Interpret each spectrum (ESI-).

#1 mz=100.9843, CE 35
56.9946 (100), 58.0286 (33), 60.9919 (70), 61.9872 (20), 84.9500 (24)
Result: Mass differences fit CO2 to 56.9946. RT = 3.3 min

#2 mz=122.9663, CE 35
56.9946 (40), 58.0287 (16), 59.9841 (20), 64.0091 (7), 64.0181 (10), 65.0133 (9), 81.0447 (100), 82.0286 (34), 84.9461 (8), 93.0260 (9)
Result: Not annotated. RT = 3.0 min

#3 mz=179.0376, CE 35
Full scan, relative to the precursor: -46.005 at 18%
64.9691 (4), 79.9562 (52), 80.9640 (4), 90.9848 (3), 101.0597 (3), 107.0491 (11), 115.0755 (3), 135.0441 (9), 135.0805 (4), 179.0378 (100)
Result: Small ions: 115.0755 C6H11O2-. Ranked ion formulas (unconfirmed): C6H11O4S- (score 0.45, explains 52%). RT = 2.4 min

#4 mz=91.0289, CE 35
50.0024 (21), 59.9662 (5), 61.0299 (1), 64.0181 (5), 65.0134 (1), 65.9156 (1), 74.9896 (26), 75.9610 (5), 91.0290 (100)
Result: Mass differences fit HCN to 64.0181. Small ions: 64.0181 C4H2N-. RT = 2.8 min

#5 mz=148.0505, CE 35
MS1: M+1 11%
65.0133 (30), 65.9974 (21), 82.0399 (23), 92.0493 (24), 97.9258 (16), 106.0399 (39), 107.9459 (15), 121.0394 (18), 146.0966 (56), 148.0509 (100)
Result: Mass differences fit HCN to 121.0394, C2H2O to 106.0399. Small ions: 106.0399 C5H4N3-, 92.0493 C6H6N-, 82.0399 C3H4N3-. RT = 2.7 min

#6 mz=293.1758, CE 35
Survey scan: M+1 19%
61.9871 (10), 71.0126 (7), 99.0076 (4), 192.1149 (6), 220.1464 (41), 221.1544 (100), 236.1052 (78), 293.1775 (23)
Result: Composition C17H25O4-; not identified further. A better scan would help confirm this. RT = 2.7 min

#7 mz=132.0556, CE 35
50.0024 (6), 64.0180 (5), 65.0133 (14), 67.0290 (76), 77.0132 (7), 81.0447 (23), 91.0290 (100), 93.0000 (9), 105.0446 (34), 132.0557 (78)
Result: Mass differences fit HCN to 105.0446. Small ions: 105.0446 C6H5N2-, 91.0290 C5H3N2-. RT = 2.8 min

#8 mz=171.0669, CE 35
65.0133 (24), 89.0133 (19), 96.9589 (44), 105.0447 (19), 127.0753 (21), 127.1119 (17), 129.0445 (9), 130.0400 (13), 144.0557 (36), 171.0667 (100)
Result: Tentative composition C9H7N4-. The call may need more than this one scan. (p = 0.76). RT = 2.9 min.
Fragment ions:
  m/z 65.0133 C3HN2-
  m/z 105.0447 C6H5N2- loss of C3H2N2
  m/z 129.0445 C8H5N2- loss of CH2N2
  m/z 130.0400 C7H4N3- loss of C2H3N
  m/z 144.0557 C8H6N3- loss of HCN
  m/z 171.0667 precursor
Structure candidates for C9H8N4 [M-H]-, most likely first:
  14% 2-(2-phenylhydrazinyl)propanedinitrile, N#CC(C#N)NNc1ccccc1
  5% CC(CC(C#N)C#N)C(C#N)C#N (in silico)
  4% 2-ethylpropane-1,1,3,3-tetracarbonitrile, CCC(C(C#N)C#N)C(C#N)C#N
  77% none of these

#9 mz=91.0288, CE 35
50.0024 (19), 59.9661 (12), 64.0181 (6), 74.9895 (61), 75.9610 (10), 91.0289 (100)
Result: Small ions: 64.0181 C4H2N-. The spectrum may be mixed. RT = 2.6 min

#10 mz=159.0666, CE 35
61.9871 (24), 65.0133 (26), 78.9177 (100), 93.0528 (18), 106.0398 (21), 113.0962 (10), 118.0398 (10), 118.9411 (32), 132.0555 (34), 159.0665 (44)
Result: Tentative composition C8H7N4-. A better scan would help confirm this. The spectrum may be mixed. RT = 3.1 min

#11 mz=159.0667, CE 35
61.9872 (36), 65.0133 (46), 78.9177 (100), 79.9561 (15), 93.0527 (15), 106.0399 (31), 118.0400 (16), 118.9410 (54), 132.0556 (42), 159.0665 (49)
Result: Tentative composition C8H7N4-. A better scan would help confirm this. The spectrum may be mixed. RT = 2.5 min

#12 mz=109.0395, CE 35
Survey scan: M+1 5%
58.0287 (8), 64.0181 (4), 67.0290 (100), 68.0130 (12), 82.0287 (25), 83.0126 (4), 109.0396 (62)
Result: Mass differences fit HCN to 82.0287, C2H2O to 67.0290. Small ions: 82.0287 C4H4NO-, 68.0130 C3H2NO-, 67.0290 C3H3N2-. RT = 3.3 min

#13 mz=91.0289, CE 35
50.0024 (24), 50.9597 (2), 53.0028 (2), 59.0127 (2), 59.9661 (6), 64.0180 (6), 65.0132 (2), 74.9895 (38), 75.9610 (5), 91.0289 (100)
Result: Small ions: 64.0180 C4H2N-. The spectrum may be mixed. RT = 3.0 min

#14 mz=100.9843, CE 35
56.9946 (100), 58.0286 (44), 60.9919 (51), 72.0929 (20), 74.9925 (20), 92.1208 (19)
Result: Mass differences fit CO2 to 56.9946. The spectrum may be mixed. RT = 2.5 min

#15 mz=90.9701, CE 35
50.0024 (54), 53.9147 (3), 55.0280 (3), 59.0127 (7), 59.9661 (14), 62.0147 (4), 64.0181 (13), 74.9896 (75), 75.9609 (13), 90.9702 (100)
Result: Unknown. The spectrum may be mixed. RT = 3.1 min

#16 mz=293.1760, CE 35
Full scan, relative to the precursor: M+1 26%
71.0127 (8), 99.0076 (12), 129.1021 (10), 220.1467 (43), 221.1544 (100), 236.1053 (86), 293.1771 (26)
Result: Composition C17H25O4-; not identified further. A better scan would help confirm this. RT = 2.4 min

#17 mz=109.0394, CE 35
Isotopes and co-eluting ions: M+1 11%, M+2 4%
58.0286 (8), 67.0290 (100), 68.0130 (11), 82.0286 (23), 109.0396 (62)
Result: Mass differences fit HCN to 82.0286, C2H2O to 67.0290. Small ions: 82.0286 C4H4NO-, 68.0130 C3H2NO-, 67.0290 C3H3N2-. RT = 2.5 min

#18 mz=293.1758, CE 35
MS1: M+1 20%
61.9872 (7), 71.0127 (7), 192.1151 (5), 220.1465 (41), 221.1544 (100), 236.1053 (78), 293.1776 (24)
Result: Composition C17H25O4-; not identified further. A better scan would help confirm this. RT = 3.3 min

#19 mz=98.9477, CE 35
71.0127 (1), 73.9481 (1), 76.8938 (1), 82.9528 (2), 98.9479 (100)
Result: Reads as inorganic or metal-containing ion. (p = 0.65). RT = 3.3 min

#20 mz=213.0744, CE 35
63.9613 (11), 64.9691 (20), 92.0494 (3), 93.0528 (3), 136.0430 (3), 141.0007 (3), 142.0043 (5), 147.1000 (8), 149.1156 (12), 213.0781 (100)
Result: Small ions: 92.0494 C6H6N-. The spectrum may be mixed. RT = 2.5 min

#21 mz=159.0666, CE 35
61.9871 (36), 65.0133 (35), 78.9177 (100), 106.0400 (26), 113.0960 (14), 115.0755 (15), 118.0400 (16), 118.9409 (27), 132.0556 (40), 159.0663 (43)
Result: Tentative composition C8H7N4-. A better scan would help confirm this. RT = 3.3 min

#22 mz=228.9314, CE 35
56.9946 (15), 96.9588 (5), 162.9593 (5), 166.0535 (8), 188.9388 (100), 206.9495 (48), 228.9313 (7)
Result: Reads as inorganic or metal-containing ion. (p = 0.80). RT = 3.1 min

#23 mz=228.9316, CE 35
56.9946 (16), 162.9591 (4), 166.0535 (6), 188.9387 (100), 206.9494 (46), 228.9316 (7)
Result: Reads as inorganic or metal-containing ion. (p = 0.80). RT = 2.8 min

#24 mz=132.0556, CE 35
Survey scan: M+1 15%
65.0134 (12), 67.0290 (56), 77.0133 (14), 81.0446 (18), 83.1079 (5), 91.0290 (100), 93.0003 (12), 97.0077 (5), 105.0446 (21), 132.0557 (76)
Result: Mass differences fit HCN to 105.0446. Small ions: 105.0446 C6H5N2-, 91.0290 C5H3N2-. RT = 3.2 min

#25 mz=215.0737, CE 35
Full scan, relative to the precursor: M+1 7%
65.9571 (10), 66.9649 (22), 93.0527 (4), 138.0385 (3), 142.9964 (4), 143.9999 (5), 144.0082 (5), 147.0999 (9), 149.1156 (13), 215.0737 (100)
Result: Unknown. RT = 2.9 min

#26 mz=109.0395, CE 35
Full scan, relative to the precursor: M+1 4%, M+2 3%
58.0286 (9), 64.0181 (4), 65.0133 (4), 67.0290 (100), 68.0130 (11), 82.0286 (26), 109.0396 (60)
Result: Mass differences fit HCN to 82.0286, C2H2O to 67.0290. Small ions: 82.0286 C4H4NO-, 68.0130 C3H2NO-, 67.0290 C3H3N2-. RT = 2.7 min

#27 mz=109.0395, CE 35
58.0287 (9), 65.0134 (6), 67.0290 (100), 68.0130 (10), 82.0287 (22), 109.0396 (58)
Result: Mass differences fit HCN to 82.0287, C2H2O to 67.0290. Small ions: 82.0287 C4H4NO-, 68.0130 C3H2NO-, 67.0290 C3H3N2-. RT = 3.1 min

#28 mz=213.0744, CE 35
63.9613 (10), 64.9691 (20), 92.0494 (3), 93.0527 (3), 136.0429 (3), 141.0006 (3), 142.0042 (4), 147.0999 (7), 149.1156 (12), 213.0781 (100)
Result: Small ions: 92.0494 C6H6N-. The spectrum may be mixed. RT = 2.9 min

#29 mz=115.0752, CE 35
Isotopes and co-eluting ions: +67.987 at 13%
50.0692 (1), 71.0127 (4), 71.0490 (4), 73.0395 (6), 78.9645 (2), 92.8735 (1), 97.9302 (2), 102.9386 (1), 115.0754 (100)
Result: Small ions: 73.0395 C2H5N2O-, 71.0127 C3H3O2-. RT = 2.4 min

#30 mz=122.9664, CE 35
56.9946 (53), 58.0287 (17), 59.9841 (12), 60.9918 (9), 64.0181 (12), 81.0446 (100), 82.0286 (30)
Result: Not annotated. RT = 2.8 min

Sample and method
Instrument: Q Exactive
This injection: setting: Puget Sound seawater, 8 m depth, summer; time: 12 hours; method: HILIC negative mode DDA; latitude and longitude as deposited: 48.15 N, 123.01 W; treatment: 13C7,15N-labelled homarine; dose: 90 nM; material: marine particulate matter on filter
Dataset: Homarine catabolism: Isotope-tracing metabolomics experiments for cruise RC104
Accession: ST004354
